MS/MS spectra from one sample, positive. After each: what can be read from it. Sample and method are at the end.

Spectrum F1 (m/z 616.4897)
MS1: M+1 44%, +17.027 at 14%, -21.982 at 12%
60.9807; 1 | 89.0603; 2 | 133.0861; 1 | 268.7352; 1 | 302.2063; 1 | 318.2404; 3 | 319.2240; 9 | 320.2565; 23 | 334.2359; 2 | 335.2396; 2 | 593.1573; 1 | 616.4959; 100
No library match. Ranked ion formulas (unconfirmed): C33H66N3O7+, score 0.13. By mass alone: 89.0603 C4H9O2+. tR 327 s.

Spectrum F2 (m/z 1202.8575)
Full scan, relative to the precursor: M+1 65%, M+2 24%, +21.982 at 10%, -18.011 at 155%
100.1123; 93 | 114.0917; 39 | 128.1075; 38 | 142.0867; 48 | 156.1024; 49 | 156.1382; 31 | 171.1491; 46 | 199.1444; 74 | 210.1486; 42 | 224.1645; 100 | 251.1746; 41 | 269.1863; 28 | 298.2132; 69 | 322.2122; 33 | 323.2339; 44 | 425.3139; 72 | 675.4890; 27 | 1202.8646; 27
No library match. No confident formula. By mass alone: 156.1024 C8H14NO2+, 142.0867 C7H12NO2+, 128.1075 C7H14NO+, 114.0917 C6H12NO+, 100.1123 C6H14N+. tR 329 s.

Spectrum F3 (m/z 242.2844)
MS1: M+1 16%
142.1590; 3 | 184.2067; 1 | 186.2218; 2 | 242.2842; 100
Likely Tetrabutylammonium, CCCC[N+](CCCC)(CCCC)CCCC or a close isomer (C16H36N, [M]+). tR 330 s.
Possible structures for C16H36N [M]+ (probability): Tetrabutylammonium, CCCC[N+](CCCC)(CCCC)CCCC (0.48); other (0.52)
Assigned peaks: 142.1590: C9H20N+ loss of C7H16; 184.2067: C12H26N+ loss of C4H10; 186.2218: C12H28N+ loss of C4H8; 242.2842: C16H36N+ precursor

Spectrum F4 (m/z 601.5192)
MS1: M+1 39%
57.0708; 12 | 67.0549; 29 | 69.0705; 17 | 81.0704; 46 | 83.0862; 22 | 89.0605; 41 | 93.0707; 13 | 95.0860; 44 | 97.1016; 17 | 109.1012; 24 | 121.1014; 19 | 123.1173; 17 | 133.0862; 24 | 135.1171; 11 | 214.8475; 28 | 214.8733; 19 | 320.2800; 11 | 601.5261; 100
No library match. No confident formula. By mass alone: 135.1171 C10H15+, 133.0862 C6H13O3+, 123.1173 C9H15+, 121.1014 C9H13+, 109.1012 C8H13+, 97.1016 C7H13+, 95.0860 C7H11+, 93.0707 C7H9+, 89.0605 C4H9O2+, 83.0862 C6H11+, 81.0704 C6H9+, 69.0705 C5H9+, 67.0549 C5H7+, 57.0708 C4H9+. tR 334 s.

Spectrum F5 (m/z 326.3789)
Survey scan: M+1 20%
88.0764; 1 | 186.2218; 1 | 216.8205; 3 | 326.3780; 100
Best ion formula, uncertain: C22H48N+. tR 335 s.

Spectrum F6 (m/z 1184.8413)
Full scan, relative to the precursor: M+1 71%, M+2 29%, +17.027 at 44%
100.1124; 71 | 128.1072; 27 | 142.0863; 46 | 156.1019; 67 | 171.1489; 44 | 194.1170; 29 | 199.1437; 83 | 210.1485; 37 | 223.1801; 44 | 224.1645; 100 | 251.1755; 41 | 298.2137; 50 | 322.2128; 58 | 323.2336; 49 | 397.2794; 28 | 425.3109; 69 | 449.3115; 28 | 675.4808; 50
[M+H]+ of C62H109N11O11; a weak lead is CC=CCC(C)C=C1C(=O)NC(CC)C(=O)N(C)CC(=O)N(C)C(CC(C)C)C(=O)NC(C(C)C)C(=O)N(C)C(CC(C)C)C(=O)NC(C)C(=O)NC(C)C(=O)N(C)C(CC(C)C)C(=O)N(C)C(CC(C)C)C(=O)N(C)C(C(C)C)C(=O)N1C or something close to it. tR 336 s.
Possible structures (probability): CC=CCC(C)C=C1C(=O)NC(CC)C(=O)N(C)CC(=O)N(C)C(CC(C)C)C(=O)NC(C(C)C)C(=O)N(C)C(CC(C)C)C(=O)NC(C)C(=O)NC(C)C(=O)N(C)C(CC(C)C)C(=O)N(C)C(CC(C)C)C(=O)N(C)C(C(C)C)C(=O)N1C as [M+H]+ (0.21); CC=CCC(C)C1CC(C)C2C(=O)N(C)C1C(=O)NC(CC)C(=O)N(C)CC(=O)N(C)C(CC(C)C)C(=O)NC(C(C)C)C(=O)N(C)C(CC(C)C)C(=O)NC(C)C(=O)NC(C)C(=O)N(C)C(CC(C)C)C(=O)N(C)C(CC(C)C)C(=O)N2C as [M+H]+ (0.05); Isocyclosporin A, CC=CCC(C)C1OC(=O)C(C(C)C)N(C)C(=O)C(CC(C)C)N(C)C(=O)C(CC(C)C)N(C)C(=O)C(C)NC(=O)C(C)NC(=O)C(CC(C)C)N(C)C(=O)C(C(C)C)NC(=O)C(CC(C)C)N(C)C(=O)CN(C)C(=O)C(CC)NC(=O)C1NC as [M+H-H2O]+ (0.03); other (0.71)
Assigned peaks: 100.1124: C6H14N+; 128.1072: C7H14NO+; 142.0863: C7H12NO2+; 156.1019: C8H14NO2+; 194.1170: C9H14N4O+•; 210.1485: C10H18N4O+•; 223.1801: C11H21N5+•; 224.1645: C13H22NO2+; 251.1755: C14H23N2O2+; 298.2137: C15H28N3O3+; 322.2128: C17H28N3O3+; 323.2336: C18H31N2O3+

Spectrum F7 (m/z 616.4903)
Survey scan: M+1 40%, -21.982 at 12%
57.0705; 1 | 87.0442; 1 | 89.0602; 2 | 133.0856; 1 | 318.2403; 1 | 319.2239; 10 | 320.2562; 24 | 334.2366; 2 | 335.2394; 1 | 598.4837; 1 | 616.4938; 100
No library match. Ranked ion formulas (unconfirmed): C33H66N3O7+, score 0.10. By mass alone: 89.0602 C4H9O2+. tR 339 s.

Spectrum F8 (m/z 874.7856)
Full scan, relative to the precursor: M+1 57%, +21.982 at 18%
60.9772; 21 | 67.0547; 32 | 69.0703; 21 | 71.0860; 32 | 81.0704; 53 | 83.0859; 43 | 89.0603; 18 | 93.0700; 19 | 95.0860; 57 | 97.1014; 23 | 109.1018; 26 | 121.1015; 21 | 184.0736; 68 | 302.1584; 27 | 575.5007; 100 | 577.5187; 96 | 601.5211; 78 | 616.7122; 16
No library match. No confident formula. By mass alone: 121.1015 C9H13+, 109.1018 C8H13+, 97.1014 C7H13+, 95.0860 C7H11+, 93.0700 C7H9+, 89.0603 C4H9O2+, 83.0859 C6H11+, 81.0704 C6H9+, 71.0860 C5H11+, 69.0703 C5H9+, 67.0547 C5H7+. tR 339 s.

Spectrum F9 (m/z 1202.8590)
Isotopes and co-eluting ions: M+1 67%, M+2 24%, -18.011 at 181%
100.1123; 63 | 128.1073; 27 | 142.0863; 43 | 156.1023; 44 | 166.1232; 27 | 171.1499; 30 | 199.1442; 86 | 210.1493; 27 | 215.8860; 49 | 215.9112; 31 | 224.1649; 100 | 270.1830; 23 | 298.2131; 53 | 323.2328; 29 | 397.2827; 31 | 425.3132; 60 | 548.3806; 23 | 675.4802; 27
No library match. No confident formula. By mass alone: 171.1499 C9H19N2O+, 166.1232 C10H16NO+, 156.1023 C8H14NO2+, 128.1073 C7H14NO+, 100.1123 C6H14N+. tR 340 s.

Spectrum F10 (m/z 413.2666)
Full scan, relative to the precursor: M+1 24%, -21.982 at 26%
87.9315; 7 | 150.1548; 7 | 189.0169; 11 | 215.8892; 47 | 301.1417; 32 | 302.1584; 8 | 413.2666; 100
Best ion formula, uncertain: C24H38NaO4+. tR 340 s.

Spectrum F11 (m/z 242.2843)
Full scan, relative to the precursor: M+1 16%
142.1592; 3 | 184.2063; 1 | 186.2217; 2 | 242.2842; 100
Likely Tetrabutylammonium, CCCC[N+](CCCC)(CCCC)CCCC or a close isomer (C16H36N, [M]+). Class: Organonitrogen compounds. tR 341 s.
Possible structures for C16H36N [M]+ (probability): Tetrabutylammonium, CCCC[N+](CCCC)(CCCC)CCCC (0.48); other (0.52)
Assigned peaks: 142.1592: C9H20N+ loss of C7H16; 184.2063: C12H26N+ loss of C4H10; 186.2217: C12H28N+ loss of C4H8; 242.2842: C16H36N+ precursor

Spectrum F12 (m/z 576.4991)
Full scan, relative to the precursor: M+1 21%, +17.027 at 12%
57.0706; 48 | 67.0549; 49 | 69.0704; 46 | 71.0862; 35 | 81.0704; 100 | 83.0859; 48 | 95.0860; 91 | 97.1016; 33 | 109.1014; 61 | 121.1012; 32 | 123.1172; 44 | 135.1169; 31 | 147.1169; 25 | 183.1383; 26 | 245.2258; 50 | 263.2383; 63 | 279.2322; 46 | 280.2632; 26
Best ion formula, uncertain: C36H66NO4+. tR 341 s.
Possible structures for C36H62O4 [M+NH4]+ (probability): CCCCCC=CCC=CCCCCCCCC(=O)OC(CCCCCCC=CCC=CCCCCC)C(=O)O (0.14); other (0.86)
Assigned peaks: 57.0706: C4H9+; 67.0549: C5H7+; 69.0704: C5H9+; 71.0862: C5H11+; 81.0704: C6H9+; 83.0859: C6H11+; 95.0860: C7H11+; 97.1016: C7H13+; 109.1014: C8H13+; 121.1012: C9H13+; 123.1172: C9H15+; 135.1169: C10H15+; 147.1169: C11H15+; 183.1383: C11H19O2+; 263.2383: C18H31O+; 279.2322: C18H31O2+

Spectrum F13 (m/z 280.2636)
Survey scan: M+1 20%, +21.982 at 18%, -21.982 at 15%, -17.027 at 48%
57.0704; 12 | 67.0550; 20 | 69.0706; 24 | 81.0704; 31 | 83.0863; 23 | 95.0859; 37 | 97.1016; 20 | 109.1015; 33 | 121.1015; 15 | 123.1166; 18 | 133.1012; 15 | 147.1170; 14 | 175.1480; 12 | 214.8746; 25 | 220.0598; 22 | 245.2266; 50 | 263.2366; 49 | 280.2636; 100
Probably FA 18:2 amide, C18H33NO, as [M+H]+. tR 345 s.
Assigned peaks: 57.0704: C4H9+; 67.0550: C5H7+; 69.0706: C5H9+; 81.0704: C6H9+ loss of C12H25NO; 83.0863: C6H11+ loss of C12H23NO; 95.0859: C7H11+ loss of C11H23NO; 97.1016: C7H13+ loss of C11H21NO; 109.1015: C8H13+ loss of C10H21NO; 121.1015: C9H13+ loss of C9H21NO; 123.1166: C9H15+ loss of C9H19NO; 133.1012: C10H13+ loss of C8H21NO; 147.1170: C11H15+ loss of C7H19NO; 245.2266: C18H29+ loss of H2O + NH3; 280.2636: C18H34NO+ precursor

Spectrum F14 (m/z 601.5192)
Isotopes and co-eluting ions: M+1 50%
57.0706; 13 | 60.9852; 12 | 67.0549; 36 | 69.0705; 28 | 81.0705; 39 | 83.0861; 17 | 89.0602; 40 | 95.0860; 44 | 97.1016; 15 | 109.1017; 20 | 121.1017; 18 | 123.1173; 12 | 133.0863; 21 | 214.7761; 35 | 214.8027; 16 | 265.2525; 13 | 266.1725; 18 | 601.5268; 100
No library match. No confident formula. By mass alone: 133.0863 C6H13O3+, 123.1173 C9H15+, 121.1017 C9H13+, 109.1017 C8H13+, 97.1016 C7H13+, 95.0860 C7H11+, 89.0602 C4H9O2+, 83.0861 C6H11+, 81.0705 C6H9+, 69.0705 C5H9+, 67.0549 C5H7+, 57.0706 C4H9+. tR 345 s.

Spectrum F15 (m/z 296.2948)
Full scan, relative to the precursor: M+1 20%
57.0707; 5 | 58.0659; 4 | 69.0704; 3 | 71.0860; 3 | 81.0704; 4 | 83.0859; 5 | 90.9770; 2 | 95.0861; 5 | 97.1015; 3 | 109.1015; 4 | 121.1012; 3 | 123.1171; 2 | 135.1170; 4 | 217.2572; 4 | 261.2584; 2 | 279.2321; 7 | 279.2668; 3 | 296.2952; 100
Composition C19H38NO+; not identified further. tR 345 s.
Assigned peaks: 57.0707: C4H9+; 58.0659: C3H8N+; 69.0704: C5H9+; 71.0860: C5H11+; 81.0704: C6H9+; 83.0859: C6H11+; 95.0861: C7H11+; 97.1015: C7H13+ loss of C12H25NO; 109.1015: C8H13+ loss of C11H25NO; 121.1012: C9H13+ loss of C10H25NO; 123.1171: C9H15+ loss of C10H23NO; 135.1170: C10H15+ loss of C9H23NO; 261.2584: C19H33+ loss of H2O + NH3; 296.2952: C19H38NO+ precursor

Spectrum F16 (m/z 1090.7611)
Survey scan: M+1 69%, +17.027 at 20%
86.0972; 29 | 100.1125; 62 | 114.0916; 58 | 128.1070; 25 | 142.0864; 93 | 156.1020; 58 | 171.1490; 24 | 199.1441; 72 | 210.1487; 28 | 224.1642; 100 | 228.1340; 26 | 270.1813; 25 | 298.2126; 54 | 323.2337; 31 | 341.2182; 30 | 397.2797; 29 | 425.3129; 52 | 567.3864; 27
Ion C55H100N11O11+, likely [M+H]+ of C55H99N11O11; structure open. tR 346 s.
Possible structures for C55H99N11O11 [M+H]+ (probability): CCC1NC(=O)CN(C)C(=O)C(C(C)C)N(C)C(=O)C(CC(C)C)N(C)C(=O)C(CC(C)C)N(C)C(=O)C(C)NC(=O)C(C)NC(=O)C(CC(C)C)N(C)C(=O)C(C(C)C)NC(=O)C(CC(C)C)N(C)C(=O)CN(C)C1=O (0.17); other (0.83)
Assigned peaks: 86.0972: C5H12N+; 100.1125: C6H14N+; 114.0916: C6H12NO+; 128.1070: C7H14NO+; 142.0864: C7H12NO2+; 156.1020: C8H14NO2+; 171.1490: C9H19N2O+; 199.1441: C10H19N2O2+; 224.1642: C11H20N4O+•; 228.1340: C8H16N6O2+•; 270.1813: C13H24N3O3+; 298.2126: C15H28N3O3+; 323.2337: C18H31N2O3+

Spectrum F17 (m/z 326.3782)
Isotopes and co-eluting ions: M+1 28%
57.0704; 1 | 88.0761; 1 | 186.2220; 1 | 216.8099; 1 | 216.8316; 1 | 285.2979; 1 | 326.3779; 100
Composition C22H48N+; not identified further. tR 346 s.

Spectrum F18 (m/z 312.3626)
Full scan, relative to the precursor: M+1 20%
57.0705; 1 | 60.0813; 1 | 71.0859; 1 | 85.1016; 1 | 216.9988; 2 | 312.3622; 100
Best ion formula, uncertain: C21H46N+. Class: Organonitrogen compounds. tR 348 s.
Assigned peaks: 57.0705: C4H9+; 60.0813: C3H10N+; 71.0859: C5H11+; 85.1016: C6H13+; 312.3622: C21H46N+ precursor

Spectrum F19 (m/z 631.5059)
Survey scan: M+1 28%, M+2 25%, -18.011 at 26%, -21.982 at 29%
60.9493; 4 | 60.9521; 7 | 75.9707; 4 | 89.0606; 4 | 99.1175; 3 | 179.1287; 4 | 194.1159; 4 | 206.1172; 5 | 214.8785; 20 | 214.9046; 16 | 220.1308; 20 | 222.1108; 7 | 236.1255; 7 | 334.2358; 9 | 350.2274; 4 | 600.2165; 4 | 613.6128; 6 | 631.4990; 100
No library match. No confident formula. By mass alone: 99.1175 C7H15+, 89.0606 C4H9O2+. tR 351 s.

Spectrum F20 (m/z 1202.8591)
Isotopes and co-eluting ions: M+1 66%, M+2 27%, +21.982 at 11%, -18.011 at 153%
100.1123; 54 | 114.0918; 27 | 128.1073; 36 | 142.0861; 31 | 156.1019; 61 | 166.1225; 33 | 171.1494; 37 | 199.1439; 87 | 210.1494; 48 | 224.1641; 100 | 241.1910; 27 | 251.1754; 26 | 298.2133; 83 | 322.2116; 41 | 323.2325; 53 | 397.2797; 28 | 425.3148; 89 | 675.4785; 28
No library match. No confident formula. By mass alone: 128.1073 C7H14NO+, 114.0918 C6H12NO+, 100.1123 C6H14N+. tR 351 s.

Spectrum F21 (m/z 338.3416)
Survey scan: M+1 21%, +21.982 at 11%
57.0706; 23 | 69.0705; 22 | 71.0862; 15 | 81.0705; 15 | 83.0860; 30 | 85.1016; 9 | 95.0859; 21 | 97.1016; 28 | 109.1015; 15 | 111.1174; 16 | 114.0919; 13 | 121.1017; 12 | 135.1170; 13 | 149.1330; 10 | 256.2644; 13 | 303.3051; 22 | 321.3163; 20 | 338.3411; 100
Ion C22H44NO+, likely [M+H]+ of C22H43NO; structure open. Class: Fatty Acyls. tR 354 s.
Assigned peaks: 57.0706: C4H9+; 69.0705: C5H9+; 71.0862: C5H11+; 81.0705: C6H9+; 83.0860: C6H11+; 85.1016: C6H13+; 95.0859: C7H11+; 97.1016: C7H13+; 109.1015: C8H13+; 111.1174: C8H15+; 114.0919: C6H12NO+; 121.1017: C9H13+; 135.1170: C10H15+; 149.1330: C11H17+ loss of C11H27NO; 256.2644: C16H34NO+ loss of C6H10; 303.3051: C22H39+ loss of H2O + NH3; 321.3163: C22H41O+ loss of NH3; 338.3411: C22H44NO+ precursor

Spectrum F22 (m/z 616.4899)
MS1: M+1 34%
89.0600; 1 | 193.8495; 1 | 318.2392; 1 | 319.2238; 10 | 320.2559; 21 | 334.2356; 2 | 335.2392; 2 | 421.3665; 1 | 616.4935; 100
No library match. Ranked ion formulas (unconfirmed): C33H66N3O7+, score 0.15. By mass alone: 89.0600 C4H9O2+. tR 362 s.

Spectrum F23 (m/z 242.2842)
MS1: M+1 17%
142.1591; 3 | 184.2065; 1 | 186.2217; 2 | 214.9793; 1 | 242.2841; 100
Tentatively Tetrabutylammonium, CCCC[N+](CCCC)(CCCC)CCCC (C16H36N, [M]+). Class: Organonitrogen compounds. tR 365 s.
Possible structures for C16H36N [M]+ (probability): Tetrabutylammonium, CCCC[N+](CCCC)(CCCC)CCCC (0.68); dibutyl-ethyl-hexylazanium, CCCCCC[N+](CC)(CCCC)CCCC (0.03); other (0.29)
Assigned peaks: 142.1591: C9H20N+ loss of C7H16; 184.2065: C12H26N+ loss of C4H10; 186.2217: C12H28N+ loss of C4H8; 242.2841: C16H36N+ precursor

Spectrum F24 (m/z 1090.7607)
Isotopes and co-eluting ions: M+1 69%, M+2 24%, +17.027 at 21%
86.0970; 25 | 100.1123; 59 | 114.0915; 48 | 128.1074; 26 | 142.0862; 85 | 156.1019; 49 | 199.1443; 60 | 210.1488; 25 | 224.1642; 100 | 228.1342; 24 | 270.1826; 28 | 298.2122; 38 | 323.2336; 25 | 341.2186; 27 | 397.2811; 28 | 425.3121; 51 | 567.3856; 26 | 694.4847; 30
Ion C55H100N11O11+, likely [M+H]+ of C55H99N11O11; structure open. tR 371 s.
Possible structures for C55H99N11O11 [M+H]+ (probability): CCC1NC(=O)CN(C)C(=O)C(C(C)C)N(C)C(=O)C(CC(C)C)N(C)C(=O)C(CC(C)C)N(C)C(=O)C(C)NC(=O)C(C)NC(=O)C(CC(C)C)N(C)C(=O)C(C(C)C)NC(=O)C(CC(C)C)N(C)C(=O)CN(C)C1=O (0.17); other (0.83)
Assigned peaks: 86.0970: C5H12N+; 100.1123: C6H14N+; 114.0915: C6H12NO+; 128.1074: C7H14NO+; 142.0862: C7H12NO2+; 156.1019: C8H14NO2+; 199.1443: C10H19N2O2+; 210.1488: C12H20NO2+; 224.1642: C11H20N4O+•; 228.1342: C10H18N3O3+; 270.1826: C13H24N3O3+; 323.2336: C18H31N2O3+

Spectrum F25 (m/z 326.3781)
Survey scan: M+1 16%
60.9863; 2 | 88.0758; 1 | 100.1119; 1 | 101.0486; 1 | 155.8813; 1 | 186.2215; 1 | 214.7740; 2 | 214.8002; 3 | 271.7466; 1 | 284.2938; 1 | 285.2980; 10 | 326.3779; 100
Best ion formula, uncertain: C22H48N+. tR 371 s.

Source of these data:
Organism or sample type: Mus musculus
MS platform: Thermo Q Exactive HF-X Orbitrap
Run details: genotype: p53 K316P mutant; material: liver; strain: C57BL/6J; method: reversed phase C18 lipidomics, positive/negative switching; extract: water/methanol/MTBE liquid-liquid partition; chromatography: Reversed phase; Acquity BEH C18 (100 x 2.1mm, 1.7um)
Title: p53 K316P mutation results in increased liver triglyceride levels and increased rates of de novo lipogenesis.
Repository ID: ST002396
